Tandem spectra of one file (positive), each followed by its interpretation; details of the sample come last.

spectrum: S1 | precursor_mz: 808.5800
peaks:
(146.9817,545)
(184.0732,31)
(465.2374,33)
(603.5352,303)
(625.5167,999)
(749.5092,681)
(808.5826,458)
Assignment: Ion formula probably C44H84NNaO8P+. Observed at 1232 s.
Assigned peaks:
808.5826 = C44H84NNaO8P+ precursor
749.5092 = C41H75NaO8P+ (C3H9N lost)
603.5352 = C39H71O4+
146.9817 = C2H5NaO4P+

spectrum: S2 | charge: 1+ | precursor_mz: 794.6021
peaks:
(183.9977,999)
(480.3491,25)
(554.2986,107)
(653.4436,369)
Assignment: Ion formula probably C46H85NO7P+. A better scan would help confirm this. Some main peaks are unassigned, so the spectrum may be mixed. Observed at 1243 s.

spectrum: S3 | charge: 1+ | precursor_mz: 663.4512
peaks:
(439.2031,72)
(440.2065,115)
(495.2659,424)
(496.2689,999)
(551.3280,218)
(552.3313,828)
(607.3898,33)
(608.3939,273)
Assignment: Likely Tris(2,4-di-tert-butylphenyl)phosphate, CC(C)(C)c1ccc(OP(=O)(Oc2ccc(C(C)(C)C)cc2C(C)(C)C)Oc2ccc(C(C)(C)C)cc2C(C)(C)C)c(C(C)(C)C)c1 (C42H63O4P, [M+H]+). Observed at 1245 s.

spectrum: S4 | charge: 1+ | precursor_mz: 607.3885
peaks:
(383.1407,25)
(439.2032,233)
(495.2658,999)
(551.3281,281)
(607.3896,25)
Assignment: Ion C38H56O4P+, likely [M+H]+ of C38H55O4P; structure open. Observed at 1250 s.
Assigned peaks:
607.3896 = C38H56O4P+ precursor
551.3281 = C34H48O4P+ (C4H8 lost)
495.2658 = C30H40O4P+
439.2032 = C26H32O4P+
Ranked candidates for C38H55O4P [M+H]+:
CC(C)(C)c1ccc(OP(=O)(Oc2ccc(C(C)(C)C)cc2C(C)(C)C)Oc2ccc(C(C)(C)C)cc2C(C)(C)C)cc1 (in silico) (0.16)
(2-tert-butylphenyl) bis(2,4-ditert-butylphenyl) phosphate, CC(C)(C)c1ccc(OP(=O)(Oc2ccccc2C(C)(C)C)Oc2ccc(C(C)(C)C)cc2C(C)(C)C)c(C(C)(C)C)c1 (0.04)
other (0.80)

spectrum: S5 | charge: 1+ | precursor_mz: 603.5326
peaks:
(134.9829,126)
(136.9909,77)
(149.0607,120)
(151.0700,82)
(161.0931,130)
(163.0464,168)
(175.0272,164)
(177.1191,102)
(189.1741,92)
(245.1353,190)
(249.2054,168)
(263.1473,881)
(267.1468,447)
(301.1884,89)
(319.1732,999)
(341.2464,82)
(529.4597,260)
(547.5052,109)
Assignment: The ion is C39H71O4+. A better scan would help confirm this. Some main peaks are unassigned, so the spectrum may be mixed. Observed at 1259 s.

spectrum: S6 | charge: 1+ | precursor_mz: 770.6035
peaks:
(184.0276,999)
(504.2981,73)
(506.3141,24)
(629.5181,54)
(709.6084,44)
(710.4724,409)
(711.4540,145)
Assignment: Ion formula probably C44H85NO7P+. Observed at 1272 s.
Assigned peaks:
184.0276 = C8H9O3P+•

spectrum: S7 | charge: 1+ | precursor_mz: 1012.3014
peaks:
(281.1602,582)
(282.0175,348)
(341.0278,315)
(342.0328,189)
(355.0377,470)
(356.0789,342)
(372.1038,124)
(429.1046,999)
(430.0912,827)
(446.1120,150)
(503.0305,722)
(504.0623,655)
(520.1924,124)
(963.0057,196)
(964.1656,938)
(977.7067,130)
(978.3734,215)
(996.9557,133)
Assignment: Likely siloxane background ion. A better scan would help confirm this. Observed at 1277 s.

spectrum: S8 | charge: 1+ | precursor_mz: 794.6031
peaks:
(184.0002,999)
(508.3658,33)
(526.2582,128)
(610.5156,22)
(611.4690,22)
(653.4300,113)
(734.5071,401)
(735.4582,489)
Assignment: A weak lead: PC 38:3, C46H86NO8P, [M+H-H2O]+. Some main peaks are unassigned, so the spectrum may be mixed. Observed at 1279 s.

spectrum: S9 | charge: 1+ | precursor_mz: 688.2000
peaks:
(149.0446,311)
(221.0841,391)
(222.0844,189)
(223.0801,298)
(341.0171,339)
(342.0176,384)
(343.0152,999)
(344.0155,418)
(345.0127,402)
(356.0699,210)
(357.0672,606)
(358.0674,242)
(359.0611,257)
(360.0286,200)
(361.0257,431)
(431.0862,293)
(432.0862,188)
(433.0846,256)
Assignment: Formula candidates: C36H34NO13+ (score 0.46, explains 96%). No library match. Observed at 1281 s.

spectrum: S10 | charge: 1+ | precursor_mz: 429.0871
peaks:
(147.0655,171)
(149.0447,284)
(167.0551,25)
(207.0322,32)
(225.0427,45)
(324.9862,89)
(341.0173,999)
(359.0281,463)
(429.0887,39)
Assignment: Likely siloxane background ion. Observed at 1284 s.

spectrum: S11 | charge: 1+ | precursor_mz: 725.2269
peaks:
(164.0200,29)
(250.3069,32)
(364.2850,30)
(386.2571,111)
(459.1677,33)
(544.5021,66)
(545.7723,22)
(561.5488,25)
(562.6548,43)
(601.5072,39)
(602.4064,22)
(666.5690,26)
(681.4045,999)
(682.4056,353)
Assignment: Ion formula probably C33H41O18+. A better scan would help confirm this. Some main peaks are unassigned, so the spectrum may be mixed. Observed at 1291 s.

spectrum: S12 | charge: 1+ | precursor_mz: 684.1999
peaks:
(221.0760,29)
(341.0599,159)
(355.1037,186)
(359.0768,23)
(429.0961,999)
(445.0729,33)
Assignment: Likely siloxane background ion. A better scan would help confirm this. Observed at 1297 s.

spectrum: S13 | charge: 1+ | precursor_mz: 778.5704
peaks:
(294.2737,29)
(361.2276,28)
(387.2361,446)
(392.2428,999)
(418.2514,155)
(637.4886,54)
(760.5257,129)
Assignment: Ion formula probably C45H81NO7P+. A better scan would help confirm this. Observed at 1300 s.

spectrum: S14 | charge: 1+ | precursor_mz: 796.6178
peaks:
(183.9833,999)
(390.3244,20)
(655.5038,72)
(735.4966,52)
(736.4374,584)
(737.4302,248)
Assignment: Ion formula probably C46H87NO7P+. A better scan would help confirm this. Some main peaks are unassigned, so the spectrum may be mixed. Observed at 1300 s.

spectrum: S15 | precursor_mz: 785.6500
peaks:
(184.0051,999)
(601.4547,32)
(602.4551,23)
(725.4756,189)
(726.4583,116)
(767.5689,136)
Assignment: Ion formula probably C45H90N2O6P+. A better scan would help confirm this. Some main peaks are unassigned, so the spectrum may be mixed. Observed at 1302 s.

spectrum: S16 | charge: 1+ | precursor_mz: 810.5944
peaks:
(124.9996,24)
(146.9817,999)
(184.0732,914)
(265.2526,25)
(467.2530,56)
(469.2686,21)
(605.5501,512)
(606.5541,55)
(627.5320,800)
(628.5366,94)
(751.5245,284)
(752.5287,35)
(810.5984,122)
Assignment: Ion formula probably C46H85NO8P+. A better scan would help confirm this. Observed at 1304 s.
Assigned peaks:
810.5984 = C46H85NO8P+ precursor
751.5245 = C43H76O8P+ (C3H9N lost)
627.5320 = C41H71O4+
605.5501 = C39H73O4+
467.2530 = C25H40O6P+
184.0732 = C5H15NO4P+

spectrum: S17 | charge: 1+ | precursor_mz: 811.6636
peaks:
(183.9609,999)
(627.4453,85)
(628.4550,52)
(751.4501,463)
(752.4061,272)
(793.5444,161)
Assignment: Ion formula probably C47H92N2O6P+. A better scan would help confirm this. Some main peaks are unassigned, so the spectrum may be mixed. Observed at 1312 s.

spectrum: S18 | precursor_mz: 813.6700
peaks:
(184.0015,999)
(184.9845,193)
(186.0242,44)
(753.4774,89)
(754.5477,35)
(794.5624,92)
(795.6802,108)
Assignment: Ion formula probably C47H92N2O6P+. The selected precursor is its M+2 isotope peak. Observed at 1314 s.

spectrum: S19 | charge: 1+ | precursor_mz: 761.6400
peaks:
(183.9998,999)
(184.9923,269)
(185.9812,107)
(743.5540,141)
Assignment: A weak lead: SM 38:1;O2, C43H87N2O6P, [M+H]+. The selected precursor is its M+2 isotope peak. Observed at 1314 s.

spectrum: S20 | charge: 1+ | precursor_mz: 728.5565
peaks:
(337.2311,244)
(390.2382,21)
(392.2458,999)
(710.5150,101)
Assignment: Ion formula probably C41H79NO7P+. Class: Glycerophospholipids. A better scan would help confirm this. Observed at 1317 s.
Assigned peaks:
392.2458 = C23H37O3P+•

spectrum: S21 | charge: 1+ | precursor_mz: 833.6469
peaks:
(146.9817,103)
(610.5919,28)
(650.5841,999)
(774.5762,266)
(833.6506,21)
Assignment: Ion C47H91N2NaO6P+, likely [M+Na]+ of C47H91N2O6P; structure open. Observed at 1317 s.
Assigned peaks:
833.6506 = C47H91N2NaO6P+ precursor
774.5762 = C44H82NNaO6P+ (C3H9N lost)
146.9817 = C2H5NaO4P+

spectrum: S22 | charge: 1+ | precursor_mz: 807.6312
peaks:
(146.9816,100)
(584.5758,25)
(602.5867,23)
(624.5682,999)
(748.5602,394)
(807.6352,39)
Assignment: A weak lead: SM 40:2;O2, C45H89N2O6P, [M+Na]+. Observed at 1324 s.
Assigned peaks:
807.6352 = C45H89N2NaO6P+ precursor
748.5602 = C42H80NNaO6P+ (C3H9N lost)
146.9816 = C2H5NaO4P+

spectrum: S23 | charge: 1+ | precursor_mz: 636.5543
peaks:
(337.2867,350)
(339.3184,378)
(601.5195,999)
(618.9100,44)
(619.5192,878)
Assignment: Ion formula probably C39H74NO5+. A better scan would help confirm this. Observed at 1333 s.

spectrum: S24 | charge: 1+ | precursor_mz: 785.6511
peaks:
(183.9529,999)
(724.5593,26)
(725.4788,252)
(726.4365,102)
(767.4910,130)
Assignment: Ion formula probably C45H90N2O6P+. Some main peaks are unassigned, so the spectrum may be mixed. Observed at 1335 s.

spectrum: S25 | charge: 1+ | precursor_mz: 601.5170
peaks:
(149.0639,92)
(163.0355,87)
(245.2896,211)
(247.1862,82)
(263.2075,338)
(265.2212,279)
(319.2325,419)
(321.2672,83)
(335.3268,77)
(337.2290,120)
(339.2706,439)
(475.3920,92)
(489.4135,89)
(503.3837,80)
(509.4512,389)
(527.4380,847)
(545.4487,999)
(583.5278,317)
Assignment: Ion formula probably C39H69O4+. A better scan would help confirm this. Some main peaks are unassigned, so the spectrum may be mixed. Observed at 1338 s.

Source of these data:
Species: Homo sapiens
Acquired on: LTQ Velos ETD
This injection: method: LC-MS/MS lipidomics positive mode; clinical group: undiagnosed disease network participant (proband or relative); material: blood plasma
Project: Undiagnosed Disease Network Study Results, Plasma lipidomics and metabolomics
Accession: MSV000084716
